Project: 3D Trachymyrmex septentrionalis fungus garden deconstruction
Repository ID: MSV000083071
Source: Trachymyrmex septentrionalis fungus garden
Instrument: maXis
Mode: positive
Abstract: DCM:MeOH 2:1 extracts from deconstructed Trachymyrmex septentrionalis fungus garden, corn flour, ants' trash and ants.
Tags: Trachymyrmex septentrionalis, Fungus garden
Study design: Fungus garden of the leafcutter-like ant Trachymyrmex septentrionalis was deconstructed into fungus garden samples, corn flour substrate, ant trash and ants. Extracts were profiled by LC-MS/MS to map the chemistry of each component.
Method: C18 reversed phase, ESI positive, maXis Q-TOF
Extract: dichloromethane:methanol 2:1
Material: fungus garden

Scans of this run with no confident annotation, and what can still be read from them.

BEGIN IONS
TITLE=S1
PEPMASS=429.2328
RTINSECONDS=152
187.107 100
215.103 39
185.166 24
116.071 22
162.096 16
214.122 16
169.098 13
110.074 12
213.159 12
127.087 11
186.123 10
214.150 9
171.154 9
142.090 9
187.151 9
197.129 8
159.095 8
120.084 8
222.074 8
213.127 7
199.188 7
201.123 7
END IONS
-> Tentative composition C19H33N4O7+.
Peak assignments: 116.071 C5H10NO2+; 127.087 C6H11N2O+; 169.098 C8H13N2O2+; 185.166 C10H21N2O+; 187.107 C8H15N2O3+; 197.129 C10H17N2O2+; 201.123 C9H17N2O3+; 215.103 C9H15N2O4+

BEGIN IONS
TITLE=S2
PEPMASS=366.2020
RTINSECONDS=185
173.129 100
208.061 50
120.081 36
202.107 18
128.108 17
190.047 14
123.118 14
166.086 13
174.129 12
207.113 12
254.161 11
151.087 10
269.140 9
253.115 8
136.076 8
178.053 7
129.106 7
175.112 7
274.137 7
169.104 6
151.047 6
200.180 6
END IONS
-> Tentatively Ser-Leu-Phe, CC(C)CC(NC(=O)C(N)CO)C(=O)NC(Cc1ccccc1)C(=O)O or a related isomer (C18H27N3O5, [M+H]+).
Possible structures for C18H27N3O5 [M+H]+ (probability): Leu-Ser-Phe, CC(C)CC(N)C(=O)NC(CO)C(=O)NC(Cc1ccccc1)C(=O)O, p=0.26; Ser-Leu-Phe, CC(C)CC(NC(=O)C(N)CO)C(=O)NC(Cc1ccccc1)C(=O)O, p=0.08; Ile-Ser-Phe, CCC(C)C(N)C(=O)NC(CO)C(=O)NC(Cc1ccccc1)C(=O)O, p=0.03; none of these, p=0.63
Peak assignments: 120.081 C8H10N+; 123.118 C9H15+; 128.108 C7H14NO+; 136.076 C8H10NO+; 151.087 C8H11N2O+; 173.129 C8H17N2O2+; 174.129 C12H16N+; 175.112 C12H15O+; 190.047 C5H8N3O5+; 202.107 C9H16NO4+; 207.113 C11H15N2O2+; 208.061 C10H10NO4+; 269.140 C14H21O5+ loss of C4H7N3

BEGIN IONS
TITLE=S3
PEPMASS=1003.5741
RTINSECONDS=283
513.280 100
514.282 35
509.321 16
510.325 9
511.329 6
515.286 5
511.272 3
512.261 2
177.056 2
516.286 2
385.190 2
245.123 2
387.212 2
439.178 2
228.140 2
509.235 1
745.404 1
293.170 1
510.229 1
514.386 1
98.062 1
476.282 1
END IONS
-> Tentative composition C56H84NaO14+.

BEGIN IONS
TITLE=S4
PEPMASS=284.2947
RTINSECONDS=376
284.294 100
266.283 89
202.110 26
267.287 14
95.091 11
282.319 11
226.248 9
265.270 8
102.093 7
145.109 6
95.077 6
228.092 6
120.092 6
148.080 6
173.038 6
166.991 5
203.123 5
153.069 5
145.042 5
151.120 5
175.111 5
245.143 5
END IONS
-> Composition C18H38NO+; not identified further. A better scan would help confirm this.

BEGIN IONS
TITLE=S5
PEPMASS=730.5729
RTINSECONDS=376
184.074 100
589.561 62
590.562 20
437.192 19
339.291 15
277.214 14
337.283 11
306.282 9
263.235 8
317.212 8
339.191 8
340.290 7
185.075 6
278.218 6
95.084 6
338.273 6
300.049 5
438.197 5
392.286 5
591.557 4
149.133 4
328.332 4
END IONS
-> Tentative composition C41H81NO7P+. Class: Glycerophospholipids.
Peak assignments: 149.133 C11H17+; 184.074 C5H15NO4P+; 306.282 C20H36NO+; 317.212 C20H29O3+; 339.291 C21H39O3+; 589.561 C39H73O3+

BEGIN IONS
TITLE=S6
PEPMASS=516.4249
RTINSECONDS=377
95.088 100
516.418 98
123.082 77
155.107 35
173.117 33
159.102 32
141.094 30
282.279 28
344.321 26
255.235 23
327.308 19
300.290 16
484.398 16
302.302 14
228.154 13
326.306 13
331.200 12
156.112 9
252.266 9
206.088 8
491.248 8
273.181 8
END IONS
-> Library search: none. Formula: undetermined.

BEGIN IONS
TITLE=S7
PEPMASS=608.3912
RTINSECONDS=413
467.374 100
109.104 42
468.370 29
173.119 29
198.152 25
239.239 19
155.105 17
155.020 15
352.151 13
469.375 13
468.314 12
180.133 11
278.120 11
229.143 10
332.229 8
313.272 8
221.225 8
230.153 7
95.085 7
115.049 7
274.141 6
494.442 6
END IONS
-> Tentatively the lipid PE 25:1;O (C30H58NO9P, [M+H]+).
Peak assignments: 95.085 C7H11+; 229.143 C12H21O4+; 239.239 C16H31O+; 274.141 C9H25NO6P+; 278.120 C18H16NO2+; 352.151 C14H27NO7P+; 467.374 C28H51O5+; 468.370 C27H50NO5+

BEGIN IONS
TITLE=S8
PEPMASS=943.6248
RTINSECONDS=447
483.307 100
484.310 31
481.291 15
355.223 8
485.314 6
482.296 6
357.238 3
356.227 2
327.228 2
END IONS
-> Tentative composition C56H88NaO10+.

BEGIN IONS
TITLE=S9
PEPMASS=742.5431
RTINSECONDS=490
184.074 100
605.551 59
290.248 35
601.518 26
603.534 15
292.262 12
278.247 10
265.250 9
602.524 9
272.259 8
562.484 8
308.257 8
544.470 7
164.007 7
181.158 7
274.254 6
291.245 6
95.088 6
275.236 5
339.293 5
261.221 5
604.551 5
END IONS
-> Composition C41H77NO8P+; not identified further. Class: Glycerophospholipids. A better scan would help confirm this.
Peak assignments: 184.074 C5H15NO4P+; 261.221 C18H29O+; 272.259 C16H34NO2+; 274.254 C19H32N+; 275.236 C19H31O+; 290.248 C19H32NO+; 562.484 C35H64NO4+; 601.518 C39H69O4+; 603.534 C39H71O4+; 605.551 C39H73O4+

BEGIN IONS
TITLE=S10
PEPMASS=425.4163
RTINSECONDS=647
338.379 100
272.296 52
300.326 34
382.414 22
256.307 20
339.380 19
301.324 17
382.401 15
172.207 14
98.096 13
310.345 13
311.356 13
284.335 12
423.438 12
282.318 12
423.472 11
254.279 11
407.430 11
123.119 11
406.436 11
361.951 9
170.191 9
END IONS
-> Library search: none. Formula: undetermined. Losses from the precursor: HNCO to 382.414. Fragments with one fitting formula: 172.207 C11H26N+, 170.191 C11H24N+, 98.096 C6H12N+.

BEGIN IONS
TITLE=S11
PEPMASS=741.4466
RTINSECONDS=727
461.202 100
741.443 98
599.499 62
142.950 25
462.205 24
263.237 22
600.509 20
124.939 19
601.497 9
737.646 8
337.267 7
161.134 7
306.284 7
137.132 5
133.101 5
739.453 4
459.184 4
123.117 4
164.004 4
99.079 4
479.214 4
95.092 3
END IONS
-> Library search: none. Formula: undetermined. Fragments with one fitting formula: 161.134 C12H17+, 133.101 C10H13+.
